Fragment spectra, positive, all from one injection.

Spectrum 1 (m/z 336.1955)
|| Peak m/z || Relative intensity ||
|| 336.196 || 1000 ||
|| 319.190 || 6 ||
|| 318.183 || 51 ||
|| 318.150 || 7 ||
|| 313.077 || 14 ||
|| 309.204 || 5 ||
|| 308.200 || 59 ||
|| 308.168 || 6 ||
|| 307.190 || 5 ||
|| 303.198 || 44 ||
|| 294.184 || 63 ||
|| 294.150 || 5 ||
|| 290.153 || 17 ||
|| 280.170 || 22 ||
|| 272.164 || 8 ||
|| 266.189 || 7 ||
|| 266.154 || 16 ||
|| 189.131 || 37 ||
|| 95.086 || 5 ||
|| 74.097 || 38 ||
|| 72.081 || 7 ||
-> Losses from the precursor: CO to 308.200, C2H2O to 294.184, C2H6O to 290.153. Tentative composition C22H26NO2+. A better scan would help confirm this. Confidence 0.75. Eluted at 172 s.

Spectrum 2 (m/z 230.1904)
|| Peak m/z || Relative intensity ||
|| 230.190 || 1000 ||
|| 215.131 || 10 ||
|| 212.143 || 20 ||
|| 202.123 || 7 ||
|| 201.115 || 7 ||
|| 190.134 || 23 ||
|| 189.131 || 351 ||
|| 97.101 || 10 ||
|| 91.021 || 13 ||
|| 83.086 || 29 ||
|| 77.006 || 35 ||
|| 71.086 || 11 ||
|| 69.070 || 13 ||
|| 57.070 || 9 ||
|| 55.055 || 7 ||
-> Composition C16H24N+; not identified further. A better scan would help confirm this. Eluted at 173 s.

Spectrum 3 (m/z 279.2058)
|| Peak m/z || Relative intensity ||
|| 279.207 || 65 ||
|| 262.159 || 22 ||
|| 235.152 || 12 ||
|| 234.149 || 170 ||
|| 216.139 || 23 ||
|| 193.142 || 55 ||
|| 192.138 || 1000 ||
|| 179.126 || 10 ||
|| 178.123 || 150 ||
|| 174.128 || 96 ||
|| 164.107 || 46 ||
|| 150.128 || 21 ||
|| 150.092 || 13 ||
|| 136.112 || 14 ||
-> Losses from the precursor: C2H7N to 234.149. Tentative composition C16H27N2O2+. Confidence 0.83. Eluted at 173 s.

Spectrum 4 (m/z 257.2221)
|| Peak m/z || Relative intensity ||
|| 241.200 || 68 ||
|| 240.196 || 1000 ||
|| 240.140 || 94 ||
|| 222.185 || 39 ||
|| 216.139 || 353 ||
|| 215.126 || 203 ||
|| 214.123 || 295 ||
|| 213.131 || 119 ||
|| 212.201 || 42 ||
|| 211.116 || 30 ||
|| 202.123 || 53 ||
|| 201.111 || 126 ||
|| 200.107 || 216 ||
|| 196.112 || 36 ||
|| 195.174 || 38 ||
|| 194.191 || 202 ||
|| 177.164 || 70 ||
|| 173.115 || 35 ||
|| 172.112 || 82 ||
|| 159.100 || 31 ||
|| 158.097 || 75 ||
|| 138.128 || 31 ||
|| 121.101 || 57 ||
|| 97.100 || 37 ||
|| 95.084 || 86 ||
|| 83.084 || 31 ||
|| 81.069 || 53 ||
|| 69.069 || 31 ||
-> Losses from the precursor: NH3 to 240.196. Tentative composition C14H29N2O2+. Eluted at 173 s.

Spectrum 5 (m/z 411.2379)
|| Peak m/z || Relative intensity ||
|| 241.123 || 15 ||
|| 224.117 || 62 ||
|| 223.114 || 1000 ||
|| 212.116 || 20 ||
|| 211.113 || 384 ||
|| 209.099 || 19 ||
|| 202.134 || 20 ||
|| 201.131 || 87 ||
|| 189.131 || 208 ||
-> Tentative composition C22H35O7+. This ion alone may not settle the call. Some main peaks are unassigned, so the spectrum may be mixed. Eluted at 175 s.

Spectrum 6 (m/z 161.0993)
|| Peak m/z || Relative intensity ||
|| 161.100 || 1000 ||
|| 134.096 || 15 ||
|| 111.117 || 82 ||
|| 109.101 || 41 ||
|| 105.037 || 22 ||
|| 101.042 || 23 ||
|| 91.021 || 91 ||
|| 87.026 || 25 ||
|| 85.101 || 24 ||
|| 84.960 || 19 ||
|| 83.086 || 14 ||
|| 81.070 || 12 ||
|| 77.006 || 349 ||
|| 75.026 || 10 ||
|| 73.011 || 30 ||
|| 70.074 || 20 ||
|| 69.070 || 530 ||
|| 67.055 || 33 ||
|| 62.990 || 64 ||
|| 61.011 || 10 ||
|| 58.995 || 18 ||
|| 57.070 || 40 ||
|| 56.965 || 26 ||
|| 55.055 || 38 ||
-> Ion C8H17OS+, likely [M+H]+ of C8H16OS; structure open. Confidence 0.85. Eluted at 176 s.
Candidates for C8H16OS [M+H]+, with the chance of each: 1-sulfinyloctane, CCCCCCCC=S=O: 22% | 3-butyl-1-oxido-2,3,4,5-tetrahydrothiophen-1-ium, CCCCC1CC[S+]([O-])C1: 4% | 2,4,6-trimethylthiane 1-oxide, CC1CC(C)S(=O)C(C)C1: 4% | none of these: 70%

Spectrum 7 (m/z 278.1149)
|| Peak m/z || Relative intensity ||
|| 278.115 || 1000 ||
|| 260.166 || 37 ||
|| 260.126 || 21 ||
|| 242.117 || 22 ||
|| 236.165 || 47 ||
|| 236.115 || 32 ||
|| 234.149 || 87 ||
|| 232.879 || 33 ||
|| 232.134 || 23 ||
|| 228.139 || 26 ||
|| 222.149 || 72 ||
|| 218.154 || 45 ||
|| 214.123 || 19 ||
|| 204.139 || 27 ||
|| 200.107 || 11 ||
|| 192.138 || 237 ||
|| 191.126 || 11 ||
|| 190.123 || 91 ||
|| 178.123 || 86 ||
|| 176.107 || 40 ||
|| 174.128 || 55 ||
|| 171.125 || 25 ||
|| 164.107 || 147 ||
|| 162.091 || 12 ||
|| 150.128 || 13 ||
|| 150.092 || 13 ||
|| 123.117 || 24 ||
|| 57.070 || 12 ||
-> Composition C16H17NNaO2+; not identified further. This ion alone may not settle the call. Eluted at 177 s.

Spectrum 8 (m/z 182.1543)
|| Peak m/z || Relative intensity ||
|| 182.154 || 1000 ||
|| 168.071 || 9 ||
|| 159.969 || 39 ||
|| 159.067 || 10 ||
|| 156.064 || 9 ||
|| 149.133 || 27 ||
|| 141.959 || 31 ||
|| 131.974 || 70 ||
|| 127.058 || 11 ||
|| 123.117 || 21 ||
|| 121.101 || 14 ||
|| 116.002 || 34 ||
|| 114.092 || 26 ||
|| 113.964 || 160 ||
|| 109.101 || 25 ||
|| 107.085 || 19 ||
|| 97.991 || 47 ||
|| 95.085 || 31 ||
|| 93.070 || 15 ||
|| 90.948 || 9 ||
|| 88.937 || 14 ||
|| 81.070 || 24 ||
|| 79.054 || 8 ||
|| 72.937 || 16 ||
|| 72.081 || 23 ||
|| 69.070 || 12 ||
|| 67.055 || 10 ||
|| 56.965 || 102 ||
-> Losses from the precursor: C5H8 to 114.092. Tentative composition C11H20NO+. Eluted at 178 s.

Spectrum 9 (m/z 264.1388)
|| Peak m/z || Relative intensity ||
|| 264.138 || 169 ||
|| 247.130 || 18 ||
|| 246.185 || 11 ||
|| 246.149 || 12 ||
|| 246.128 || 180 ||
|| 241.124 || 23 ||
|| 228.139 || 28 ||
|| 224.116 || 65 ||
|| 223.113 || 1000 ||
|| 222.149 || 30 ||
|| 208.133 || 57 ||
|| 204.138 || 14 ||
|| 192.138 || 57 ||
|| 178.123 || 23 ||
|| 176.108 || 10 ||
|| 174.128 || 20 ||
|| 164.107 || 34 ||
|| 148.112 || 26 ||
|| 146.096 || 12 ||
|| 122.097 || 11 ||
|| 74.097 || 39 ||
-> Losses from the precursor: H2O to 246.128. Tentative composition C18H18NO+. A better scan would help confirm this. Confidence 0.85. Eluted at 179 s.

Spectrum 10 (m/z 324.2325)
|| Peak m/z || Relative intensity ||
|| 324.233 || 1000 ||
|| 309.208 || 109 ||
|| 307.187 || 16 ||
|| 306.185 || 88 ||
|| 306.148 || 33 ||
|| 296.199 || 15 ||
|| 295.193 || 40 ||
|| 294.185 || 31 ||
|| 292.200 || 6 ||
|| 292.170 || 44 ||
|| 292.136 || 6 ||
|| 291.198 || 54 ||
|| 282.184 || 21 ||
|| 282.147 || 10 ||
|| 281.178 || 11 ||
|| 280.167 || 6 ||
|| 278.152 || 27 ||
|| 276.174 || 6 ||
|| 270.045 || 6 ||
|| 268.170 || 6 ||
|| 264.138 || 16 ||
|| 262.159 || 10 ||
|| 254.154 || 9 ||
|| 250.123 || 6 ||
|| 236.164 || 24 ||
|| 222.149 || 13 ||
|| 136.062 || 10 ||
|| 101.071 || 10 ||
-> Tentative composition C22H30NO+. A better scan would help confirm this. Eluted at 179 s.

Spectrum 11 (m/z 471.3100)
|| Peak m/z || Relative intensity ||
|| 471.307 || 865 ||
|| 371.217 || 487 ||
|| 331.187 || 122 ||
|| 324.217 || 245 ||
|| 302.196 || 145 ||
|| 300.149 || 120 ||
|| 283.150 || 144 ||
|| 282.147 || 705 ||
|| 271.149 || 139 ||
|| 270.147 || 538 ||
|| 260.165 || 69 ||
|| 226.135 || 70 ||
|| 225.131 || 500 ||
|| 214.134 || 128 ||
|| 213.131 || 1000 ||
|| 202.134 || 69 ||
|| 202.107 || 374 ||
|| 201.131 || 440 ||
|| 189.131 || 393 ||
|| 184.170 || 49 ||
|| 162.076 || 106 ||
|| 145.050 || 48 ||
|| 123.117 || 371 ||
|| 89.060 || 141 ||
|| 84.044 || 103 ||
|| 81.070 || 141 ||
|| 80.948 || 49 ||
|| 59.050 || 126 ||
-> Low-mass fragments fit 123.117 C9H15+, 89.060 C4H9O2+, 84.044 C4H6NO+, 81.070 C6H9+, 59.050 C3H7O+. Eluted at 181 s.

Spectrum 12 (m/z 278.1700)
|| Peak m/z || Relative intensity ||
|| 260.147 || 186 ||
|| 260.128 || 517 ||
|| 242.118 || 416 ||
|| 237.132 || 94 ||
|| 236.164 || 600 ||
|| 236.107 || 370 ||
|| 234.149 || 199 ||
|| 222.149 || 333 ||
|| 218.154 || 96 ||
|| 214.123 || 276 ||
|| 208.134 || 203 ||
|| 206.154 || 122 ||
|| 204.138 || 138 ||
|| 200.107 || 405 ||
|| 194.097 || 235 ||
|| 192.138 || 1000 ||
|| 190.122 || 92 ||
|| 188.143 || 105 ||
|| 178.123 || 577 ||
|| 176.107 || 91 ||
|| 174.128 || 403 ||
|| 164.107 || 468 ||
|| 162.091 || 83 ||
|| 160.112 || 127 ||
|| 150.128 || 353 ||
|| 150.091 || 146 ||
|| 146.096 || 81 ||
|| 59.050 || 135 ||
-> Low-mass fragments fit 174.128 C12H16N+, 160.112 C11H14N+, 150.128 C10H16N+, 146.096 C10H12N+, 59.050 C3H7O+. Eluted at 182 s.

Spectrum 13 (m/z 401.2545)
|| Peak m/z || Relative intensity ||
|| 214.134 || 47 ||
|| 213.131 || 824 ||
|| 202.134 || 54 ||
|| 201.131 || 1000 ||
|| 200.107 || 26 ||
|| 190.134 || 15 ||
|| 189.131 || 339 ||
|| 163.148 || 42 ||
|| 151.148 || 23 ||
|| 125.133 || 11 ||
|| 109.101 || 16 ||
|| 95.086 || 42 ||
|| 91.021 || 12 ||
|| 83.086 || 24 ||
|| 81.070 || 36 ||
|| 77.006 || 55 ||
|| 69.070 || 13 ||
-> Tentative composition C21H37O7+. A better scan would help confirm this. Some main peaks are unassigned, so the spectrum may be mixed. Eluted at 186 s.

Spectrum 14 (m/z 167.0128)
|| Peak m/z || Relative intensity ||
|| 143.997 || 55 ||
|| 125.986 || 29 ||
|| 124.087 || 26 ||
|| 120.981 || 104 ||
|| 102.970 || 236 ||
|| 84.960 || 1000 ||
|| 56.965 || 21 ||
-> Reads as calcium adduct ion (CaC5H7N2O2+). Confidence 0.89. Eluted at 189 s.

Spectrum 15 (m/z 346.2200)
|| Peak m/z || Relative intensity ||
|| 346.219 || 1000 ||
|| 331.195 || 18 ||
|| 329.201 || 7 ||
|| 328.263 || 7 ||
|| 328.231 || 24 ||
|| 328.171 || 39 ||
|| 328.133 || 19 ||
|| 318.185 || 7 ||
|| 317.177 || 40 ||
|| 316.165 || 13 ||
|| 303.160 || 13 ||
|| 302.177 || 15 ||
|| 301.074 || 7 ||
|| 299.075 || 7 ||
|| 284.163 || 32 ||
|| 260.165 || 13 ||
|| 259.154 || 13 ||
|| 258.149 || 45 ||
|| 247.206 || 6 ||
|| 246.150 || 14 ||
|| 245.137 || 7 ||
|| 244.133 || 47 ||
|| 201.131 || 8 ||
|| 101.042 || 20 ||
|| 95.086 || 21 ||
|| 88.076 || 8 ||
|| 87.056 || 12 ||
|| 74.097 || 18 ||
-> Low-mass fragments fit 95.086 C7H11+, 88.076 C4H10NO+, 87.056 C3H7N2O+, 74.097 C4H12N+. Eluted at 189 s.

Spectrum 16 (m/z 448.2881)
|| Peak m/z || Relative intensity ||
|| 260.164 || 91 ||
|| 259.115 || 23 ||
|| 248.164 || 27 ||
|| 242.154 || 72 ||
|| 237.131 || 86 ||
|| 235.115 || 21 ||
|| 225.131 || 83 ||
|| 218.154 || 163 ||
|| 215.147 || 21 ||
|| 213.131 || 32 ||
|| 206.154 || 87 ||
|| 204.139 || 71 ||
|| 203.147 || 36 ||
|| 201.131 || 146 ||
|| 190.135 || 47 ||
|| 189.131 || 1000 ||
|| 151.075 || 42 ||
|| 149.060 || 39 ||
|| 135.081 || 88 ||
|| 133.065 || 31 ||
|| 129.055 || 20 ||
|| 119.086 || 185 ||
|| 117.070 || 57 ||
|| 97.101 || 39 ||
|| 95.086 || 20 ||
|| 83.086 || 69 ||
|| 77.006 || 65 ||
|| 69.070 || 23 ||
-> Low-mass fragments fit 135.081 C9H11O+, 119.086 C9H11+, 117.070 C9H9+, 83.086 C6H11+. Tentative formulas, best first: C26H42NO3S+ 0.87. Eluted at 189 s.

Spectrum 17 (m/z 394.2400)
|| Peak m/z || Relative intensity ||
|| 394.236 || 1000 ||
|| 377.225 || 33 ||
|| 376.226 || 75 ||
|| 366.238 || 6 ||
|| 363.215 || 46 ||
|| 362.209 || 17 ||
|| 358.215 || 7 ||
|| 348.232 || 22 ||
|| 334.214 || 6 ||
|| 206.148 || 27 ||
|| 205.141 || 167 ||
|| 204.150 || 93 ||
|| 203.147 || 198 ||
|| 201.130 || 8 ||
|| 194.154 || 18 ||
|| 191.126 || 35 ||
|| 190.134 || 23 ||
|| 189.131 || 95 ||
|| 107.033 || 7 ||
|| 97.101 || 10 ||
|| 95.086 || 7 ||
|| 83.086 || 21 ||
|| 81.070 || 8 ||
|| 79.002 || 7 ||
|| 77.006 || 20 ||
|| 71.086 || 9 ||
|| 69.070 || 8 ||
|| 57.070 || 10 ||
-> Low-mass fragments fit 83.086 C6H11+, 57.070 C4H9+. Eluted at 190 s.

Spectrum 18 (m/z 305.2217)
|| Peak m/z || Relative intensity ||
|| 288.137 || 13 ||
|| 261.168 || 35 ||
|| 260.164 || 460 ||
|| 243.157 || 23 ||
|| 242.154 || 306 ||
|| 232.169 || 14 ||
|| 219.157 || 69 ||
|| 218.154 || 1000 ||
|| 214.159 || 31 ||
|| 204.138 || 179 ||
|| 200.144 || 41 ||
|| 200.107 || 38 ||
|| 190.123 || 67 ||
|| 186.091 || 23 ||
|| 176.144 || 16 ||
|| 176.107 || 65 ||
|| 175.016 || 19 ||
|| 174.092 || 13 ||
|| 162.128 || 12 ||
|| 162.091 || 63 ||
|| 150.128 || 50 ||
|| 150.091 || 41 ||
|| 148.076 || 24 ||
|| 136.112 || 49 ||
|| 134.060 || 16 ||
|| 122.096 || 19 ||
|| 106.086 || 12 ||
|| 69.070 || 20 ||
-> Losses from the precursor: C2H7N to 260.164. Tentative composition C18H29N2O2+. Confidence 0.56. Eluted at 190 s.

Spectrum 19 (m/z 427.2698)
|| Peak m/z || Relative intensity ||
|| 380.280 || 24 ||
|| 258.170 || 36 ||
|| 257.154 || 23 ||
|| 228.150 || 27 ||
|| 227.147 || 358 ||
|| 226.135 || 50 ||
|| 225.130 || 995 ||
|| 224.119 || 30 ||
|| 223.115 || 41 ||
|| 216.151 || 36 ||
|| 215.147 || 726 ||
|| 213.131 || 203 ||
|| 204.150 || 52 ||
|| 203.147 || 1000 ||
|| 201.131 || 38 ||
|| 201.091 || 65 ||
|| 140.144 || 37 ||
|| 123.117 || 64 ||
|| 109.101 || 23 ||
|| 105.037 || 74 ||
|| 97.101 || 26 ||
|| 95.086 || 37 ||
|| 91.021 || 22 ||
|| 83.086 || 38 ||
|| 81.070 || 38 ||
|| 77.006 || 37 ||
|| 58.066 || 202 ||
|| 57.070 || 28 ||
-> Low-mass fragments fit 123.117 C9H15+, 58.066 C3H8N+. Eluted at 191 s.

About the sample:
Source given for the study: environmental samples
Instrument: Q Exactive
Preparation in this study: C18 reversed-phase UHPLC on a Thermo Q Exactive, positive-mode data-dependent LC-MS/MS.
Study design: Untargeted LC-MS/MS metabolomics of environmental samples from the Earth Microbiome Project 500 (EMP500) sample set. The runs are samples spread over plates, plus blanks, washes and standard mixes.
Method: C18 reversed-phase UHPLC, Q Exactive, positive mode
Study: EMP 500 Metabolomics
Repository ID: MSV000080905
